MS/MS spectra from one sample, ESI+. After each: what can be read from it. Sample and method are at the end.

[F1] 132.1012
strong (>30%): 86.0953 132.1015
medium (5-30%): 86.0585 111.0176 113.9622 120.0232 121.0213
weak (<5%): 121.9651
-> C6H14NO2+; most likely C6H13NO2 as [M+H]+. No structure assigned. Likely class: Carboxylic acids and derivatives. This scan alone may not settle the call. tR 9.8 min.
Annotated peaks: 86.0953 C5H12N+ loss of CH2O2; 132.1015 precursor
Candidates for C6H13NO2 [M+H]+, with the chance of each: 0.16 Leucine, CC(C)CC(N)C(=O)O; 0.03 Isoleucine, CCC(C)C(N)C(=O)O; 0.81 not listed

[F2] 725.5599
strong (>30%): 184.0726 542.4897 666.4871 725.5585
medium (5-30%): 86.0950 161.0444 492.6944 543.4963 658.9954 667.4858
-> Probably SM 36:4;O2, C41H77N2O6P, as [M+H]+. tR 10.0 min.

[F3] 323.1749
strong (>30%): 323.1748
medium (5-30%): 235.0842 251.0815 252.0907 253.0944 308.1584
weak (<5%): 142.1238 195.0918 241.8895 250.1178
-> C20H23N2O2+; most likely C20H22N2O2 as [M+H]+. No structure assigned. tR 9.9 min.
Annotated peaks: 195.0918 C13H11N2+; 235.0842 C15H11N2O+ loss of C5H12O; 251.0815 C15H11N2O2+ loss of C5H12; 323.1748 precursor
Candidates for C20H22N2O2 [M+H]+, with the chance of each: 0.38 1-(methylamino)-4-(pentylamino)anthracene-9,10-dione, CCCCCNc1ccc(NC)c2c1C(=O)c1ccccc1C2=O; 0.62 not listed

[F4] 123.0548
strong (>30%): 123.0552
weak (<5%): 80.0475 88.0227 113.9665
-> Best ion formula, uncertain: C6H7N2O+. tR 10.0 min.

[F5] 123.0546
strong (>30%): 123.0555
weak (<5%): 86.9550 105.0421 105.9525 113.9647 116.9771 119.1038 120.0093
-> Composition C6H7N2O+; not identified further. This scan alone may not settle the call. tR 10.0 min.

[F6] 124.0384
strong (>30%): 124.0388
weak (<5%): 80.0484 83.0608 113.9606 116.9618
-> Composition C6H6NO2+; not identified further. This scan alone may not settle the call. tR 9.8 min.

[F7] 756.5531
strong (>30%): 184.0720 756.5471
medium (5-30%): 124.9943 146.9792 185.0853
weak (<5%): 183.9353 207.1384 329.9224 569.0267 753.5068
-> Probably PC 34:3, C42H78NO8P, as [M+H]+. tR 10.0 min.
Annotated peaks: 184.0720 C5H15NO4P+; 207.1384 C13H19O2+; 756.5471 precursor

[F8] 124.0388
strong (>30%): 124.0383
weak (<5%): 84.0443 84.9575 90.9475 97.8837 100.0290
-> C6H6NO2+; most likely C6H5NO2 as [M+H]+. No structure assigned. tR 9.8 min.

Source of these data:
Instrument: maXis
Run type: pooled QC
Dataset: CalTech murine model autism study
Keywords: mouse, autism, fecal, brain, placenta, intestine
